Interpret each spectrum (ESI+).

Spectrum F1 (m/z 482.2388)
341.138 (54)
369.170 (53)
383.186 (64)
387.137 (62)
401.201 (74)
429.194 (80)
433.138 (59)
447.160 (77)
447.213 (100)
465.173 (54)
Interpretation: The ion is C24H36NO9+. Elutes at 6.8 min.

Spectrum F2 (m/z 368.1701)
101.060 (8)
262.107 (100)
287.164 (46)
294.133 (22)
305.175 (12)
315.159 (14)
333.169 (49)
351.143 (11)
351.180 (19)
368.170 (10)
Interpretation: Best ion formula, uncertain: C18H26NO7+. Elutes at 7.0 min.

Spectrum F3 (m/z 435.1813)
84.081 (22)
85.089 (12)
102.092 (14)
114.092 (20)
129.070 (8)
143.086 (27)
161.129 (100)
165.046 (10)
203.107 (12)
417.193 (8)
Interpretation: Low-mass fragments fit 143.086 C11H11+, 129.070 C10H9+, 114.092 C6H12NO+, 102.092 C5H12NO+, 84.081 C5H10N+. Elutes at 7.1 min.

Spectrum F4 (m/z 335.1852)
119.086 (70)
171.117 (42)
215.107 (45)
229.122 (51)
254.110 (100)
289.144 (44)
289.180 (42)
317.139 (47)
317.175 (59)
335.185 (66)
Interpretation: The ion is C19H27O5+. Elutes at 7.2 min.
Ranked candidates for C19H26O5 [M+H]+: CC(C)C1OC(=O)C=C2C1CC1OC(=O)C3(C)C(O)CCC2(C)C13, p=6%; gibberellin A10, CC1(O)CC23CC1CCC2C12CCCC(C)(C(=O)O1)C2C3C(=O)O, p=6%; other, p=88%
Peak formulas, by exact mass: 119.086 C9H11+; 171.117 C13H15+; 215.107 C14H15O2+; 229.122 C15H17O2+; 289.144 C17H21O4+; 289.180 C18H25O3+; 317.175 C19H25O4+; 335.185 C19H27O5+ (precursor)

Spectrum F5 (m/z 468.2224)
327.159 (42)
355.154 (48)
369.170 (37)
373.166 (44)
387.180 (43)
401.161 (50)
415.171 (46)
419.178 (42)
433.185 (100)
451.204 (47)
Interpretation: C23H34NO9+; most likely C23H30O9 as [M+NH4]+. No structure assigned. A better scan would help confirm this. Elutes at 6.9 min.
Peak formulas, by exact mass: 327.159 C20H23O4+; 369.170 C22H25O5+; 373.166 C21H25O6+; 387.180 C22H27O6+; 401.161 C22H25O7+

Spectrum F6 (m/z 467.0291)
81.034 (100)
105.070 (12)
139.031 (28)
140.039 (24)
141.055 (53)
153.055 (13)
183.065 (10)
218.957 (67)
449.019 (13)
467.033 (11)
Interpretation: Low-mass fragments fit 153.055 C8H9O3+, 105.070 C8H9+, 81.034 C5H5O+. Elutes at 6.5 min.

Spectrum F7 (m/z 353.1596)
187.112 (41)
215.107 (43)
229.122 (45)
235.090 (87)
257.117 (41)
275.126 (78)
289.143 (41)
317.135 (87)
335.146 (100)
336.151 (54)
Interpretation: Best ion formula, uncertain: C18H25O7+. Elutes at 6.6 min.
Peak formulas, by exact mass: 187.112 C13H15O+; 215.107 C14H15O2+; 229.122 C15H17O2+

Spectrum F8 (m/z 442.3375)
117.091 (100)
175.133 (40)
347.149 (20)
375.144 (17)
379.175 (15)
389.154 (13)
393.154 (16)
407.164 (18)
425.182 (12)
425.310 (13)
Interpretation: [M+NH4]+ of C21H44O8; probably PPG (7), CC(O)COC(C)COC(C)COC(C)COC(C)COC(C)COC(C)CO or a near isomer. Some main peaks are unassigned, so the spectrum may be mixed. Elutes at 7.0 min.

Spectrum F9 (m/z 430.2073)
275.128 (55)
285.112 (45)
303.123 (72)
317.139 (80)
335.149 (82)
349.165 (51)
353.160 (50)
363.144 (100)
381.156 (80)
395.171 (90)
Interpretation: C20H32NO9+; most likely C20H28O9 as [M+NH4]+. No structure assigned. Elutes at 6.8 min.
Peak formulas, by exact mass: 303.123 C17H19O5+; 317.139 C18H21O5+; 335.149 C18H23O6+; 349.165 C19H25O6+; 353.160 C18H25O7+; 381.156 C19H25O8+; 395.171 C20H27O8+

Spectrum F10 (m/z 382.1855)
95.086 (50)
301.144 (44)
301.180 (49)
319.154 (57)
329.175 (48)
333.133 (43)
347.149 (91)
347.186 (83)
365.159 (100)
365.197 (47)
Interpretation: The ion is C19H28NO7+. Elutes at 7.0 min.
Peak formulas, by exact mass: 95.086 C7H11+; 301.144 C18H21O4+; 319.154 C18H23O5+; 333.133 C18H21O6+; 347.149 C19H23O6+

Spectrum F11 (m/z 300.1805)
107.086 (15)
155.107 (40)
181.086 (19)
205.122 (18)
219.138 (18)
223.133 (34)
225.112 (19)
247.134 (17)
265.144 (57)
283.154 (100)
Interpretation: C15H26NO5+; most likely C15H22O5 as [M+NH4]+. No structure assigned. Elutes at 6.6 min.
Peak formulas, by exact mass: 107.086 C8H11+; 155.107 C9H15O2+; 181.086 C10H13O3+; 205.122 C13H17O2+; 219.138 C14H19O2+; 223.133 C13H19O3+; 225.112 C12H17O4+; 247.134 C15H19O3+; 265.144 C15H21O4+

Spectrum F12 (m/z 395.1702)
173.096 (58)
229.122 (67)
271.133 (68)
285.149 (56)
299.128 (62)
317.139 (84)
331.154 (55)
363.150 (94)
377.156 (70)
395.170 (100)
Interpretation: C20H27O8+; most likely C20H26O8 as [M+H]+. No structure assigned. Elutes at 6.8 min.
Peak formulas, by exact mass: 271.133 C17H19O3+; 285.149 C18H21O3+; 299.128 C18H19O4+; 317.139 C18H21O5+; 331.154 C19H23O5+; 395.170 C20H27O8+ (precursor)

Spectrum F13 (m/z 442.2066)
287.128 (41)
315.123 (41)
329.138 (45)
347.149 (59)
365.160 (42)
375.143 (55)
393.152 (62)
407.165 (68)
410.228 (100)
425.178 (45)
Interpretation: The ion is C21H32NO9+. Elutes at 7.2 min.

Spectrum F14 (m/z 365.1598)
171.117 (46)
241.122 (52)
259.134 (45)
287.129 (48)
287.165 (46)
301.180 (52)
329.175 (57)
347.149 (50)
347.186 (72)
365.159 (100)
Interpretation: C19H25O7+; most likely C19H24O7 as [M+H]+. No structure assigned. Elutes at 7.2 min.
Peak formulas, by exact mass: 171.117 C13H15+; 241.122 C16H17O2+; 259.134 C16H19O3+; 287.129 C17H19O4+; 287.165 C18H23O3+; 347.149 C19H23O6+; 365.159 C19H25O7+ (precursor)

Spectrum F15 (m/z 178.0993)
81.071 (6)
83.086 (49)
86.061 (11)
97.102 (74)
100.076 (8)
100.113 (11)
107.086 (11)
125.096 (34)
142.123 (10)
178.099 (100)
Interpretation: Tentatively 8-chlorooctanamide, NC(=O)CCCCCCCCl (C8H16ClNO, [M+H]+). Elutes at 6.6 min.
Ranked candidates for C8H16ClNO [M+H]+: 8-chlorooctanamide, NC(=O)CCCCCCCCl, p=64%; other, p=36%
Peak formulas, by exact mass: 81.071 C6H9+; 83.086 C6H11+; 86.061 C4H8NO+; 97.102 C7H13+; 100.076 C5H10NO+; 100.113 C6H14N+; 142.123 C8H16NO+; 178.099 C8H17ClNO+ (precursor)

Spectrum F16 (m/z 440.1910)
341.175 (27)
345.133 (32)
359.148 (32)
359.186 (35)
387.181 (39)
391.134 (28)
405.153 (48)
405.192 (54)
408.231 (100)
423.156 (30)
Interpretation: The ion is C21H30NO9+. A better scan would help confirm this. Elutes at 6.5 min.

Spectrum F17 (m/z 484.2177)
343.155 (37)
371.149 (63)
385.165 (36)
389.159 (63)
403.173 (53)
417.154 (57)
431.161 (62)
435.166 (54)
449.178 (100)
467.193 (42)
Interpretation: C23H34NO10+; most likely C23H30O10 as [M+NH4]+. No structure assigned. Elutes at 6.5 min.
Peak formulas, by exact mass: 343.155 C20H23O5+; 371.149 C21H23O6+; 385.165 C22H25O6+; 435.166 C22H27O9+; 467.193 C23H31O10+

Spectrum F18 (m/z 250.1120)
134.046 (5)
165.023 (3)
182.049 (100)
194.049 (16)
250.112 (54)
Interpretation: Tentatively N-(3-methylbut-2-enyl)-2-methylsulfanyl-7H-purin-6-amine, CSc1nc(NCC=C(C)C)c2[nH]cnc2n1 (C11H15N5S, [M+H]+). Elutes at 7.1 min.
Ranked candidates for C11H15N5S [M+H]+: N-(3-methylbut-2-enyl)-2-methylsulfanyl-7H-purin-6-amine, CSc1nc(NCC=C(C)C)c2[nH]cnc2n1, p=61%; other, p=39%
Peak formulas, by exact mass: 134.046 C5H4N5+; 182.049 C6H8N5S+; 194.049 C7H8N5S+; 250.112 C11H16N5S+ (precursor)

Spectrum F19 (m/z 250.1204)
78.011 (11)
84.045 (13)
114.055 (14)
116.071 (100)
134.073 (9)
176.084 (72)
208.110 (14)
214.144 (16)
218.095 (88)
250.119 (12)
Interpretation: C11H21ClNO3+; most likely C11H20ClNO3 as [M+H]+. No structure assigned. Elutes at 7.0 min.
Peak formulas, by exact mass: 78.011 C2H5ClN+; 84.045 C4H6NO+; 114.055 C5H8NO2+; 116.071 C5H10NO2+; 134.073 C6H13ClN+; 176.084 C8H15ClNO+; 208.110 C9H19ClNO2+; 214.144 C11H20NO3+; 218.095 C10H17ClNO2+; 250.119 C11H21ClNO3+ (precursor)

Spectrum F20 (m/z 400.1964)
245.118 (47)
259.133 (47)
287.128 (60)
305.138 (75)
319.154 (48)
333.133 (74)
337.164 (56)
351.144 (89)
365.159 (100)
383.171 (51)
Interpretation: C19H30NO8+; most likely C19H26O8 as [M+NH4]+. No structure assigned. Elutes at 7.1 min.
Peak formulas, by exact mass: 259.133 C16H19O3+; 287.128 C17H19O4+; 305.138 C17H21O5+; 319.154 C18H23O5+; 333.133 C18H21O6+; 337.164 C18H25O6+; 383.171 C19H27O8+

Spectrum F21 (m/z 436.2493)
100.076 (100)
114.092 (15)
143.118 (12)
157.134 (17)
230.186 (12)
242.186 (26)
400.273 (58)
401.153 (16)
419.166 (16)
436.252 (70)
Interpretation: Low-mass fragments fit 114.092 C6H12NO+, 100.076 C5H10NO+. Elutes at 6.6 min.

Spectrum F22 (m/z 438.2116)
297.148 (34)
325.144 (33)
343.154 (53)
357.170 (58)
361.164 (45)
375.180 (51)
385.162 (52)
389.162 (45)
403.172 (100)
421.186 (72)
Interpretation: C22H32NO8+; most likely C22H28O8 as [M+NH4]+. No structure assigned. Elutes at 7.0 min.
Peak formulas, by exact mass: 325.144 C20H21O4+; 343.154 C20H23O5+; 357.170 C21H25O5+; 375.180 C21H27O6+; 389.162 C21H25O7+; 421.186 C22H29O8+

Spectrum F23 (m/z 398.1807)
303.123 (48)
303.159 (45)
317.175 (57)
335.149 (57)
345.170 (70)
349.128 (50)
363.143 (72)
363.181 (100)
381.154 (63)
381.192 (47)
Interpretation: C19H28NO8+; most likely C19H24O8 as [M+NH4]+. No structure assigned. Elutes at 6.8 min.

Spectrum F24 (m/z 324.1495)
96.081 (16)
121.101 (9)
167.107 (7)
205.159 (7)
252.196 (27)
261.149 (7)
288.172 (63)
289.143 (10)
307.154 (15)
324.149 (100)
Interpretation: Low-mass fragments fit 121.101 C9H13+, 96.081 C6H10N+. Elutes at 7.2 min.

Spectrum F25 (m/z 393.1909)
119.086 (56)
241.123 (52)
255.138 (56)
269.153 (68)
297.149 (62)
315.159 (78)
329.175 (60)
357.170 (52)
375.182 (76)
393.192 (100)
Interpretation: C21H29O7+; most likely C21H28O7 as [M+H]+. No structure assigned. Elutes at 7.1 min.
Peak formulas, by exact mass: 119.086 C9H11+; 241.123 C16H17O2+; 255.138 C17H19O2+; 297.149 C19H21O3+; 315.159 C19H23O4+; 329.175 C20H25O4+; 357.170 C21H25O5+; 375.182 C21H27O6+; 393.192 C21H29O7+ (precursor)

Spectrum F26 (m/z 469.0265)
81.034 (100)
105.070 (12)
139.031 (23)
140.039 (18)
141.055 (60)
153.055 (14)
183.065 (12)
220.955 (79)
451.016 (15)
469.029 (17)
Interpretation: Low-mass fragments fit 153.055 C8H9O3+, 105.070 C8H9+, 81.034 C5H5O+. Elutes at 6.5 min.

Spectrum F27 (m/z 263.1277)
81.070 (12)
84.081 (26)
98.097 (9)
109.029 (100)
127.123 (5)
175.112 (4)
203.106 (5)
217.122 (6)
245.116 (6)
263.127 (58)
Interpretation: Low-mass fragments fit 127.123 C7H15N2+, 109.029 C6H5O2+, 98.097 C6H12N+, 84.081 C5H10N+, 81.070 C6H9+. Elutes at 6.6 min.

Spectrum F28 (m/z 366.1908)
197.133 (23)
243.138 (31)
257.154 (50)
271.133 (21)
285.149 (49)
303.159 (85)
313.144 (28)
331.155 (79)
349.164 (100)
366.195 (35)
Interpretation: C19H28NO6+; most likely C19H24O6 as [M+NH4]+. No structure assigned. Elutes at 6.9 min.
Peak formulas, by exact mass: 197.133 C15H17+; 243.138 C16H19O2+; 257.154 C17H21O2+; 271.133 C17H19O3+; 285.149 C18H21O3+; 313.144 C19H21O4+; 331.155 C19H23O5+; 366.195 C19H28NO6+ (precursor)

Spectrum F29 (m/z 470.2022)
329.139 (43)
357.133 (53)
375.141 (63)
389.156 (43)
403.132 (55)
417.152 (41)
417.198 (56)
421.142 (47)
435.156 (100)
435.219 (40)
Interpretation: The ion is C22H32NO10+. A better scan would help confirm this. Elutes at 6.9 min.

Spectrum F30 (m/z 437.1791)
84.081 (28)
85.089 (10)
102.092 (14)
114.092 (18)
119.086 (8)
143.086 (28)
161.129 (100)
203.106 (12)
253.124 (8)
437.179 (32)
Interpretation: Low-mass fragments fit 143.086 C11H11+, 119.086 C9H11+, 114.092 C6H12NO+, 102.092 C5H12NO+, 84.081 C5H10N+. Elutes at 7.1 min.

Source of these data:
Source given for the study: environmental samples
Mass spectrometer: Q Exactive
Preparation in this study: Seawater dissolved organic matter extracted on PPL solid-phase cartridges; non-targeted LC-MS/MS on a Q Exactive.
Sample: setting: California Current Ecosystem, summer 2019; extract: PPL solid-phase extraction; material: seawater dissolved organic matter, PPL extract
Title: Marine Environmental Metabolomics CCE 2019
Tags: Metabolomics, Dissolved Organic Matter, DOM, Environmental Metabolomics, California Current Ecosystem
